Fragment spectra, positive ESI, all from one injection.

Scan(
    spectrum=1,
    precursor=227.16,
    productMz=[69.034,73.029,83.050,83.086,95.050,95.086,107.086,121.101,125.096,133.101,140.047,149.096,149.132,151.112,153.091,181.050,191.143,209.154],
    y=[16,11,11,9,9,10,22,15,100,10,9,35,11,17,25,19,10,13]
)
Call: Fragments with one fitting formula: 95.086 C7H11+, 83.086 C6H11+. No confident formula. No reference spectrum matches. Elutes at 1.7 min.

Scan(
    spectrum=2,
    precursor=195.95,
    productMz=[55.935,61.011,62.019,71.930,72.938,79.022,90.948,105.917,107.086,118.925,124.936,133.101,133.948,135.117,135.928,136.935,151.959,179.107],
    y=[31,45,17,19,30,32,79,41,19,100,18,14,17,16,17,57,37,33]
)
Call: Likely inorganic or metal-containing ion. Elutes at 1.7 min.

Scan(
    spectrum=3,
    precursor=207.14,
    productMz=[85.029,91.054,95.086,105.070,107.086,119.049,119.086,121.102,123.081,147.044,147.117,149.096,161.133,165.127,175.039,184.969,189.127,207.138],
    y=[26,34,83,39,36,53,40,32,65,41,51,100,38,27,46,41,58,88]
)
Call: Fragments with one fitting formula: 123.081 C8H11O+, 119.086 C9H11+, 107.086 C8H11+, 105.070 C8H9+, 95.086 C7H11+, 91.054 C7H7+, 85.029 C4H5O2+. No confident formula. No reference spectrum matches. Elutes at 1.7 min.

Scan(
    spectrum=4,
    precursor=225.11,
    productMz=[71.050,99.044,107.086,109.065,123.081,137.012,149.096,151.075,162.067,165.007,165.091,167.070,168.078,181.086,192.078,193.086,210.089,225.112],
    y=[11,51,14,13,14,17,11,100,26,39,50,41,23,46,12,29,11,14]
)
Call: Fragments with one fitting formula: 99.044 C5H7O2+, 71.050 C4H7O+. No confident formula. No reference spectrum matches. Elutes at 1.7 min.

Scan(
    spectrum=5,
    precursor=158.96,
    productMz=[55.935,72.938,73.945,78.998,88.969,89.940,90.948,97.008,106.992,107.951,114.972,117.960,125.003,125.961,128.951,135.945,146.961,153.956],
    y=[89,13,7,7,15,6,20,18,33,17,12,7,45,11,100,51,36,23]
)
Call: Likely inorganic or metal-containing ion. Elutes at 1.8 min.

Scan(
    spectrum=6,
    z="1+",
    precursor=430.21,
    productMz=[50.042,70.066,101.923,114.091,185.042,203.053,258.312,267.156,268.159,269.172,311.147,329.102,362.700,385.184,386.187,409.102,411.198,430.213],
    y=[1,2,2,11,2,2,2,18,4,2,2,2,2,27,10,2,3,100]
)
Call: Fragments with one fitting formula: 114.091 C6H12NO+, 70.066 C4H8N+. No confident formula. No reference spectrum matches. Elutes at 1.8 min.

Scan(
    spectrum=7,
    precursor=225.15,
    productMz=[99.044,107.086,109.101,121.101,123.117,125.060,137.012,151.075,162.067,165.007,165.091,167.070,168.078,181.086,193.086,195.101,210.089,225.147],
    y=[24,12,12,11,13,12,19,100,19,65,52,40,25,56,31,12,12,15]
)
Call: Fragments with one fitting formula: 125.060 C7H9O2+, 123.117 C9H15+, 109.101 C8H13+, 107.086 C8H11+, 99.044 C5H7O2+. No confident formula. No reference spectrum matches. Elutes at 1.7 min.

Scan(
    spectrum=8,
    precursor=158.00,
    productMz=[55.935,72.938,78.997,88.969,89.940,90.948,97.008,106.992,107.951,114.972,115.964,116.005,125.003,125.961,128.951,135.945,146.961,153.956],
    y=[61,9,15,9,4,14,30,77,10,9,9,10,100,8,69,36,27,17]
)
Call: Likely inorganic or metal-containing ion. Elutes at 1.7 min.

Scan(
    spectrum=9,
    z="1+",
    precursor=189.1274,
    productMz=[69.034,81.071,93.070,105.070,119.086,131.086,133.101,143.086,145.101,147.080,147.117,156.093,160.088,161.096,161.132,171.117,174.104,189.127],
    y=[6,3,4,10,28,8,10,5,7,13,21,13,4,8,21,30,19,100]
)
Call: Fragments with one fitting formula: 171.117 C13H15+, 147.117 C11H15+, 145.101 C11H13+, 143.086 C11H11+, 131.086 C10H11+, 119.086 C9H11+, 105.070 C8H9+, 93.070 C7H9+, 69.034 C4H5O+. No confident formula. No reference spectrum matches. Elutes at 1.6 min.

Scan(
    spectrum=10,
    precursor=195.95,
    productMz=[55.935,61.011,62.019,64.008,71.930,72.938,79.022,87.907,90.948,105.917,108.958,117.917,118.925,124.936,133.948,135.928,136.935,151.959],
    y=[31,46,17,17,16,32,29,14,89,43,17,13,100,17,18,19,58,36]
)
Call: Likely inorganic or metal-containing ion. Elutes at 1.7 min.

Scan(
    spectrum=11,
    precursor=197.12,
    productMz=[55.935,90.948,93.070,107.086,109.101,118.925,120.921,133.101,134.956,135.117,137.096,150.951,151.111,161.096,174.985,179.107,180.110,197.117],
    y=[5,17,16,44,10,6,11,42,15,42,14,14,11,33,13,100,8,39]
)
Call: No confident formula. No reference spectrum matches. Elutes at 1.8 min.

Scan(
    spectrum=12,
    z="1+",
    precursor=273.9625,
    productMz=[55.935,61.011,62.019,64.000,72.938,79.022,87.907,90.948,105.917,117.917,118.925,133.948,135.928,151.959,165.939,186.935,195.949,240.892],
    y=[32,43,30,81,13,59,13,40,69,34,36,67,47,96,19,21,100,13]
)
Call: Likely inorganic or metal-containing ion. Elutes at 1.7 min.

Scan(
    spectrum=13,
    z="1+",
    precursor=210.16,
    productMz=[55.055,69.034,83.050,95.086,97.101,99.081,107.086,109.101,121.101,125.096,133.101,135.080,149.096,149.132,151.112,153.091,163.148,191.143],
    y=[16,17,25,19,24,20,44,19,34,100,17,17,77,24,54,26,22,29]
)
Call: Fragments with one fitting formula: 163.148 C12H19+, 151.112 C10H15O+, 149.132 C11H17+, 149.096 C10H13O+, 135.080 C9H11O+, 125.096 C8H13O+, 109.101 C8H13+, 107.086 C8H11+, 99.081 C6H11O+, 97.101 C7H13+, 95.086 C7H11+, 83.050 C5H7O+, 69.034 C4H5O+. No confident formula. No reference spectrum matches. Elutes at 1.7 min.

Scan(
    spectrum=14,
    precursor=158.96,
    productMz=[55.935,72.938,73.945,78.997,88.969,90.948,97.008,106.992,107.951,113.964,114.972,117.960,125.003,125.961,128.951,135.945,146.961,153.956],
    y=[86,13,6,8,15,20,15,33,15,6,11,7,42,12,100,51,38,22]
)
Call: Likely inorganic or metal-containing ion. Elutes at 1.8 min.

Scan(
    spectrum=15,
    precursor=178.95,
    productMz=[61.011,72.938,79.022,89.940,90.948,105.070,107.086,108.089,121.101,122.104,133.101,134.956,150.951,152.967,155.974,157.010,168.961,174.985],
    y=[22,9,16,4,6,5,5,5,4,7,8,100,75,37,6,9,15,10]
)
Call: Likely inorganic or metal-containing ion. Elutes at 1.8 min.

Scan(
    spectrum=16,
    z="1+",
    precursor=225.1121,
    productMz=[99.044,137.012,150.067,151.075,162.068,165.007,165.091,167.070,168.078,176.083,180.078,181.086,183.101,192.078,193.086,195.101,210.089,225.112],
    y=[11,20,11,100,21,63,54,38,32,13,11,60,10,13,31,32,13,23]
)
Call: Fragments with one fitting formula: 99.044 C5H7O2+. No confident formula. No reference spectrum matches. Elutes at 1.7 min.

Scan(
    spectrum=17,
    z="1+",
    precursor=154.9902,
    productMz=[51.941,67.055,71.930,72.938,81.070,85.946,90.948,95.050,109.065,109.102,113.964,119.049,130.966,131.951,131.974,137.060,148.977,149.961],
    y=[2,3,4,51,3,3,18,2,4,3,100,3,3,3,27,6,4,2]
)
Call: Likely inorganic or metal-containing ion. Elutes at 1.7 min.

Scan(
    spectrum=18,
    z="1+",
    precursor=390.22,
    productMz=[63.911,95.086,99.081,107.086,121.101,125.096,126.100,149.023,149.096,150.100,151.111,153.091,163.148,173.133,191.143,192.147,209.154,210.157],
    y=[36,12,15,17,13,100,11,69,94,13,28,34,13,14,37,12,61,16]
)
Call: Fragments with one fitting formula: 173.133 C13H17+, 163.148 C12H19+, 151.111 C10H15O+, 149.096 C10H13O+, 125.096 C8H13O+, 107.086 C8H11+, 99.081 C6H11O+, 95.086 C7H11+. No confident formula. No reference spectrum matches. Elutes at 1.7 min.

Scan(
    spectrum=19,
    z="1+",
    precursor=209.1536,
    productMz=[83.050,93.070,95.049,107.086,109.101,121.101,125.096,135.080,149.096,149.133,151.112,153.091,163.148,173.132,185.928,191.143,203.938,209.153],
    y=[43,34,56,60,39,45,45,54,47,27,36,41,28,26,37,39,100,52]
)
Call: Fragments with one fitting formula: 163.148 C12H19+, 151.112 C10H15O+, 149.133 C11H17+, 149.096 C10H13O+, 135.080 C9H11O+, 125.096 C8H13O+, 109.101 C8H13+, 107.086 C8H11+, 95.049 C6H7O+, 93.070 C7H9+, 83.050 C5H7O+. No confident formula. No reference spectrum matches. Elutes at 1.8 min.

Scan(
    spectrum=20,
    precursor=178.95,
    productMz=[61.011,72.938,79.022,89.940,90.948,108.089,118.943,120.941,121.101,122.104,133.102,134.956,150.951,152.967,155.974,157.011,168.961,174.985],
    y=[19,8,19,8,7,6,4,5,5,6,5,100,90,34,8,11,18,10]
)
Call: Likely inorganic or metal-containing ion. Elutes at 1.7 min.

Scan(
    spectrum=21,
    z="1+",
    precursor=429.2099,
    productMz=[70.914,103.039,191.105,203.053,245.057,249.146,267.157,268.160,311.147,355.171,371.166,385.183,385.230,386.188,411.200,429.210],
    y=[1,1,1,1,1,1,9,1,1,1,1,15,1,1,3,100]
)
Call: Fragments with one fitting formula: 103.039 C4H7O3+. No confident formula. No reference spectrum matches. Elutes at 1.7 min.

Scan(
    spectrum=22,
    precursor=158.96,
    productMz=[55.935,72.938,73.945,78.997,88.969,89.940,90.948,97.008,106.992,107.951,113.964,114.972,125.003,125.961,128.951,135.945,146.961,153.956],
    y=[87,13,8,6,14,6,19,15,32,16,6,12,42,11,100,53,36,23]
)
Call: Likely inorganic or metal-containing ion. Elutes at 1.6 min.

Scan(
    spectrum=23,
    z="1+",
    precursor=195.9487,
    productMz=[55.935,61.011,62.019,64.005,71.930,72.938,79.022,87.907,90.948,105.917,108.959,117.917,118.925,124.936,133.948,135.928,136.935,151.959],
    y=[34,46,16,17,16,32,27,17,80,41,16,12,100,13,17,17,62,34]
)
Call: Likely inorganic or metal-containing ion. Elutes at 1.8 min.

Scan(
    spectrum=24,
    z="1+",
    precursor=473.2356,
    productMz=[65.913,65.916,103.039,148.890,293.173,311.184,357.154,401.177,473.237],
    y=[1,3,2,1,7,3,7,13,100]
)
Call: Fragments with one fitting formula: 103.039 C4H7O3+. No confident formula. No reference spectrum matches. Elutes at 1.7 min.

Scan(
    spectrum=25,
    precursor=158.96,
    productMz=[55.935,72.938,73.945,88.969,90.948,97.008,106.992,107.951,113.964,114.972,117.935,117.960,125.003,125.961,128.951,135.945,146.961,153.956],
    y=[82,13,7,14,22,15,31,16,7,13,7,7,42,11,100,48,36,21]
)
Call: Likely inorganic or metal-containing ion. Elutes at 1.7 min.

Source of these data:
Sample origin: Euphorbiaceae
Mass spectrometer: Q-Exactive Plus
Preparation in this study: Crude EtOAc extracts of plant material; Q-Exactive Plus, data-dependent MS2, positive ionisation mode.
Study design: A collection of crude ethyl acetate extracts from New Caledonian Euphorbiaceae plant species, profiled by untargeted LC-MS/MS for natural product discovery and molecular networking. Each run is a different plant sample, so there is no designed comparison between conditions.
Material: plant crude extract
Setting: New Caledonia
Extract: ethyl acetate
Method: Q-Exactive Plus, ddMS2, positive mode
Study: New Caledonian Euphorbiaceae part1
